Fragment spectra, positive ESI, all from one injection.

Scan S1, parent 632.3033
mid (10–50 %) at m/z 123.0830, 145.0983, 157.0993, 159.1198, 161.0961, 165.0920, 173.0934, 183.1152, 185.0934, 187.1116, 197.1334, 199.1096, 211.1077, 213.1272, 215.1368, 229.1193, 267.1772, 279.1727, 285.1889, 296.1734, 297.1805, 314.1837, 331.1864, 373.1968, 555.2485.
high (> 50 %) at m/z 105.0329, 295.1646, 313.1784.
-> The ion is C33H46NO11+. This scan alone may not settle the call. It comes off at 340 s.

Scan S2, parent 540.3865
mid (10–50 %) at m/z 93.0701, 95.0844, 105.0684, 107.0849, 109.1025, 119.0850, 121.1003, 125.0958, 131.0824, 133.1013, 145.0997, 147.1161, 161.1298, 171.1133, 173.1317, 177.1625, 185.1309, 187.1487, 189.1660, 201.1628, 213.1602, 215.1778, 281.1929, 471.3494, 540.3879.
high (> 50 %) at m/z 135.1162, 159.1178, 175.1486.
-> Likely formula C30H50O7 ([M+NH4]+, ion C30H54NO7+). (p = 0.88). It comes off at 356 s.
Peaks:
  93.0701 = C7H9+
  95.0844 = C7H11+
  107.0849 = C8H11+
  119.0850 = C9H11+
  125.0958 = C8H13O+
  173.1317 = C13H17+
  175.1486 = C13H19+
  177.1625 = C13H21+
  185.1309 = C14H17+
  187.1487 = C14H19+
  201.1628 = C15H21+
  215.1778 = C16H23+
  540.3879 = C30H54NO7+ (precursor)

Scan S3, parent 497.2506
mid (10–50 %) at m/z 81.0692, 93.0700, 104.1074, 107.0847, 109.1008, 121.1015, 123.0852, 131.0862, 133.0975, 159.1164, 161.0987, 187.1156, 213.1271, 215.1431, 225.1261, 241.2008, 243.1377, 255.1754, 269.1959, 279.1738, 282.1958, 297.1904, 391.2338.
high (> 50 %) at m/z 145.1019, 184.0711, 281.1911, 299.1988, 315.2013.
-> Fragments with one fitting formula: 109.1008 C8H13+, 107.0847 C8H11+, 104.1074 C5H14NO+, 93.0700 C7H9+, 81.0692 C6H9+. Often a marker: 104.1074 (choline); isomers are possible. No confident formula. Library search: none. It comes off at 377 s.

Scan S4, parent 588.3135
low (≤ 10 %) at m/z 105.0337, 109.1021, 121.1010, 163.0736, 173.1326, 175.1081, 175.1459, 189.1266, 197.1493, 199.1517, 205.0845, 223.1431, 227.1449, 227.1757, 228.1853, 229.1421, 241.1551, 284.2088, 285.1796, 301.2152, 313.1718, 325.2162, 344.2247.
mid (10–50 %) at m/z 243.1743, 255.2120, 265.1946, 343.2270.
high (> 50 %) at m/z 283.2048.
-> Best ion formula, uncertain: C32H46NO9+. (p = 0.59). It comes off at 371 s.
Peaks:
  105.0337 = C7H5O+
  189.1266 = C13H17O+
  243.1743 = C17H23O+
  265.1946 = C20H25+
  283.2048 = C20H27O+
  301.2152 = C20H29O2+
  343.2270 = C22H31O3+

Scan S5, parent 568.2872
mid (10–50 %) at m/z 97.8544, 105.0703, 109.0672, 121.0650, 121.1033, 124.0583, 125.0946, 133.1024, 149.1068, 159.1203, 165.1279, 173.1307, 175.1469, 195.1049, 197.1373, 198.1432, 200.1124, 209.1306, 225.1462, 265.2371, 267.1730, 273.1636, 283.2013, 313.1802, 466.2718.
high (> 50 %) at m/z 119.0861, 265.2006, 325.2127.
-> Fragments with one fitting formula: 165.1279 C11H17O+, 149.1068 C9H13N2+, 121.0650 C8H9O+, 119.0861 C9H11+, 105.0703 C8H9+. No confident formula. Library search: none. It comes off at 371 s.

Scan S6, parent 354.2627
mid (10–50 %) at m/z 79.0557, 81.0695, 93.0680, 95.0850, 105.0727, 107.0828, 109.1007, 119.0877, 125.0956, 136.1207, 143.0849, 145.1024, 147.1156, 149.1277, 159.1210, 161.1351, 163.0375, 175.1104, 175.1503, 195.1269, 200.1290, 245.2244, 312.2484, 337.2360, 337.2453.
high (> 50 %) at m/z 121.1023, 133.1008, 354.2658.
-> Fragments with one fitting formula: 149.1277 C6H17N2O2+, 143.0849 C11H11+, 109.1007 C8H13+, 95.0850 C7H11+, 81.0695 C6H9+. No confident formula. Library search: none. It comes off at 360 s.

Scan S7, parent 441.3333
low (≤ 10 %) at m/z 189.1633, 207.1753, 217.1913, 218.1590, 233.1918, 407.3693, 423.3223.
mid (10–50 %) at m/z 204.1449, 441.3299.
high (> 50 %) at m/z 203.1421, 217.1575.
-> Likely formula C29H44O3 ([M+H]+, ion C29H45O3+). Likely class: Prenol lipids. (p = 0.73). It comes off at 346 s.
Peaks:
  203.1421 = C14H19O+
  217.1575 = C15H21O+
  423.3223 = C29H43O2+ loss of H2O
  441.3299 = C29H45O3+ (precursor)
Structure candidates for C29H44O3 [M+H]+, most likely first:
  CC1(C)CCC2=C(C1)C1=CCC3C4(C)CCC(O)C(C)(CO)C4CCC3(C)C1(C)CC2=O (in silico) (0.11)
  CC1(C)CCC2=C(C1)C1(C)CCC3C(C)(CCC4C(C)(C)C(O)C(O)CC34C)C1=CC2=O (0.04)
  not listed (0.85)

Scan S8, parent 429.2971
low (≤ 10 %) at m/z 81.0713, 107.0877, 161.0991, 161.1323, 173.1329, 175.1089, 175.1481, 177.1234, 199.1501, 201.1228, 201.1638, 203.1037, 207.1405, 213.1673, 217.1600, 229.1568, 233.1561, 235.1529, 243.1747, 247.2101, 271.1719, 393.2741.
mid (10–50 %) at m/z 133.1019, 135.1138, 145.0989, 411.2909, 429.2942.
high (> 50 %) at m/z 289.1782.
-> The ion is C27H41O4+. This scan alone may not settle the call. (p = 0.93). It comes off at 359 s.
Peaks:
  173.1329 = C13H17+
  175.1481 = C13H19+
  201.1638 = C15H21+
  229.1568 = C16H21O+
  243.1747 = C17H23O+ loss of C10H18O3
  289.1782 = C18H25O3+ loss of C9H16O
  429.2942 = C27H41O4+ (precursor)

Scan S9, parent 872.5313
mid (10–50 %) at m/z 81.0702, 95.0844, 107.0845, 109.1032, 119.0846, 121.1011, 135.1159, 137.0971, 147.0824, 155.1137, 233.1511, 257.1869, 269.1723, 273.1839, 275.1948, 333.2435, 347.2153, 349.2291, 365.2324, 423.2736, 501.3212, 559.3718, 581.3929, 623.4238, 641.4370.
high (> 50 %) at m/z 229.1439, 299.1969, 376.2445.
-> Fragments with one fitting formula: 119.0846 C9H11+, 107.0845 C8H11+, 95.0844 C7H11+, 81.0702 C6H9+. No confident formula. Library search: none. It comes off at 357 s.

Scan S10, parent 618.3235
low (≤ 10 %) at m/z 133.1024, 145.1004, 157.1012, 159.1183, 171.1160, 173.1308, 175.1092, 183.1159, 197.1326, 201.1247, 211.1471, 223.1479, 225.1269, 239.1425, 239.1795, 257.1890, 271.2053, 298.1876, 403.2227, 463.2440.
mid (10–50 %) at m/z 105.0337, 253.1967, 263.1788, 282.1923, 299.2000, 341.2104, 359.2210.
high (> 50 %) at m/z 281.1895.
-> Likely formula C33H44O10 ([M+NH4]+, ion C33H48NO10+). (p = 0.83). It comes off at 373 s.
Peaks:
  105.0337 = C7H5O+
  157.1012 = C12H13+
  171.1160 = C13H15+
  183.1159 = C14H15+
  197.1326 = C15H17+
  211.1471 = C16H19+
  223.1479 = C17H19+
  225.1269 = C16H17O+
  239.1425 = C17H19O+
  239.1795 = C18H23+
  257.1890 = C18H25O+
  263.1788 = C20H23+
  271.2053 = C19H27O+
  281.1895 = C20H25O+
  299.2000 = C20H27O2+
  341.2104 = C22H29O3+
  359.2210 = C22H31O4+

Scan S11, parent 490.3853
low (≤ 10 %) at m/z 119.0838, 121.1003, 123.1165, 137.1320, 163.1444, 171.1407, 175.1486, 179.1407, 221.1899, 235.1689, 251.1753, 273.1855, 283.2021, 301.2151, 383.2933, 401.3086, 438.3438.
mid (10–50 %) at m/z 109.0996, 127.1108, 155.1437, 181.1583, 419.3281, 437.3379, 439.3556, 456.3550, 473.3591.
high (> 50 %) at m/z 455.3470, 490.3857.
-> Best ion formula, uncertain: C30H52NO4+. It comes off at 339 s.

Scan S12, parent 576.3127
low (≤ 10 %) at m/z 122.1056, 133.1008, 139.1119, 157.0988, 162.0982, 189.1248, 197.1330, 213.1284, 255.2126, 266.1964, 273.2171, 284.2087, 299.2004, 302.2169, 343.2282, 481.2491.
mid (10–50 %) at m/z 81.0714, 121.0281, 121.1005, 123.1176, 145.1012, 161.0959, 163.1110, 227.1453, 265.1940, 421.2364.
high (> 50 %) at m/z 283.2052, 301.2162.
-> Fragments with one fitting formula: 139.1119 C9H15O+. No confident formula. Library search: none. It comes off at 361 s.

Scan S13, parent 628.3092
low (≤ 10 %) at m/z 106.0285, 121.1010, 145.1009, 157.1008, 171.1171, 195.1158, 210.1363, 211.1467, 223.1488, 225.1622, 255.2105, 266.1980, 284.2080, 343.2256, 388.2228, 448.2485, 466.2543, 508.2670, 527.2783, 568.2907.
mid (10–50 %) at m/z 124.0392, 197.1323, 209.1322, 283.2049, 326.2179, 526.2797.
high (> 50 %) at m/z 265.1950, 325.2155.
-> Fragments with one fitting formula: 171.1171 C13H15+, 124.0392 C6H6NO2+. Ranked ion formulas (unconfirmed): C34H46NO10+, score 0.09. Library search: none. It comes off at 362 s.

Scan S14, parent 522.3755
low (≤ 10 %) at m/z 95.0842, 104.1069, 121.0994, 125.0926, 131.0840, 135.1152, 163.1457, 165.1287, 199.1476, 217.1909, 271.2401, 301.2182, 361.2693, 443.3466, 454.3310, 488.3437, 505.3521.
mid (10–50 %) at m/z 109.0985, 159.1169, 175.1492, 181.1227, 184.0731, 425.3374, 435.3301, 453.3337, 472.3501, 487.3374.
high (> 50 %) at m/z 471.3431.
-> The ion is C30H52NO6+. It comes off at 341 s.

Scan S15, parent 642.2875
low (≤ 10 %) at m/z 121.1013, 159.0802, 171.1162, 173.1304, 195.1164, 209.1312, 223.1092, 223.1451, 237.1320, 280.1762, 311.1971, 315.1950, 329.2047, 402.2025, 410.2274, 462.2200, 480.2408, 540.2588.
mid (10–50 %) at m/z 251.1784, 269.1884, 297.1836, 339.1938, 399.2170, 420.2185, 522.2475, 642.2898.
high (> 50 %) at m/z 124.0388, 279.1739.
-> Tentatively C=C1C(OC(C)=O)CC(OC(=O)c2cccnc2)C(C)(C)C=CC(C)C(=O)C2(OC(C)=O)CC(C)C(OC(C)=O)C2C1OC(C)=O or a related isomer (C34H43NO11, [M+H]+). Likely class: Prenol lipids. (p = 0.51). It comes off at 358 s.
Peaks:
  124.0388 = C6H6NO2+
  159.0802 = C11H11O+
  171.1162 = C13H15+
  195.1164 = C15H15+
  209.1312 = C16H17+
  237.1320 = C10H21O6+
  251.1784 = C19H23+
  269.1884 = C19H25O+
  279.1739 = C20H23O+
  297.1836 = C20H25O2+
  315.1950 = C20H27O3+
  339.1938 = C22H27O3+
  399.2170 = C24H31O5+
  522.2475 = C30H36NO7+ loss of C4H8O4
  540.2588 = C30H38NO8+ loss of C4H6O3
  642.2898 = C34H44NO11+ (precursor)
Structure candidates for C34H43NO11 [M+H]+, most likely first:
  C=C1C(OC(C)=O)CC(OC(=O)c2cccnc2)C(C)(C)C=CC(C)C(=O)C2(OC(C)=O)CC(C)C(OC(C)=O)C2C1OC(C)=O (0.27)
  C=C1CC(OC(C)=O)C(OC(=O)c2cccnc2)C(C)(C)C=CC(C)C(=O)C2(OC(C)=O)CC(C)C(OC(C)=O)C2C1OC(C)=O (0.07)
  not listed (0.66)

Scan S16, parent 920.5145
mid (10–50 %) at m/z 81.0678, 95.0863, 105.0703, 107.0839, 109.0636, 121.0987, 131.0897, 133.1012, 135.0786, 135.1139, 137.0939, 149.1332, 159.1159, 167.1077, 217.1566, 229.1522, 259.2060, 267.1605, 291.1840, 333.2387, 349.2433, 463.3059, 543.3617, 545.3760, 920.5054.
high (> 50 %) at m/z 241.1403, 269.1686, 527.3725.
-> Fragments with one fitting formula: 105.0703 C8H9+, 95.0863 C7H11+. No confident formula. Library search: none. It comes off at 343 s.

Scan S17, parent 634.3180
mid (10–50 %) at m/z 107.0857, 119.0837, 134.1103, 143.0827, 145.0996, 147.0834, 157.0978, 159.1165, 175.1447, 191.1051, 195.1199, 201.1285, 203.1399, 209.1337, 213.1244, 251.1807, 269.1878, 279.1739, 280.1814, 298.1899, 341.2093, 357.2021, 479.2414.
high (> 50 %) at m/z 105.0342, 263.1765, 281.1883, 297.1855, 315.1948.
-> Best ion formula, uncertain: C33H48NO11+. It comes off at 375 s.

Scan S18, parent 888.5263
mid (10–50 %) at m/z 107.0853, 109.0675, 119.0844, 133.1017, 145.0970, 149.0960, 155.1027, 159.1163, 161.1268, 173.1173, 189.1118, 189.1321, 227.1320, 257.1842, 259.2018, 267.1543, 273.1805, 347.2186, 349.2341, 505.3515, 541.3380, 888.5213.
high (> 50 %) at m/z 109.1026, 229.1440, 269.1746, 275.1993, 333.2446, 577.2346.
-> Best ion formula, uncertain: C45H78NO16+. (p = 0.57). It comes off at 376 s.
Peaks:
  107.0853 = C8H11+
  119.0844 = C9H11+
  149.0960 = C10H13O+
  173.1173 = C9H17O3+
  189.1118 = C9H17O4+
  229.1440 = C12H21O4+
  269.1746 = C15H25O4+
  275.1993 = C18H27O2+
  333.2446 = C24H31N+•
  347.2186 = C21H31O4+
  505.3515 = C30H49O6+
  541.3380 = C29H49O9+
  577.2346 = C25H39NO14+•
  888.5213 = C45H78NO16+ (precursor)

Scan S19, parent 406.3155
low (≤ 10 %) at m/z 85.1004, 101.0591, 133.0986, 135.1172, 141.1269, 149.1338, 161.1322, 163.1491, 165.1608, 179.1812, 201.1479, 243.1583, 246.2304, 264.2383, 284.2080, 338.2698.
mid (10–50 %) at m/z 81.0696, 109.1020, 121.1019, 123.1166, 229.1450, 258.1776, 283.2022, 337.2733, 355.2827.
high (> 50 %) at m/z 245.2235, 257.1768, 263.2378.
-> Fragments with one fitting formula: 123.1166 C9H15+, 81.0696 C6H9+. No confident formula. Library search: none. It comes off at 367 s.

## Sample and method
Source given for the study: eudicotyledons
MS platform: Maxis II q-TOF
Preparation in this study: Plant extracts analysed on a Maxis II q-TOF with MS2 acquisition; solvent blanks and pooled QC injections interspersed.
Data set: Various plant parts
Accession: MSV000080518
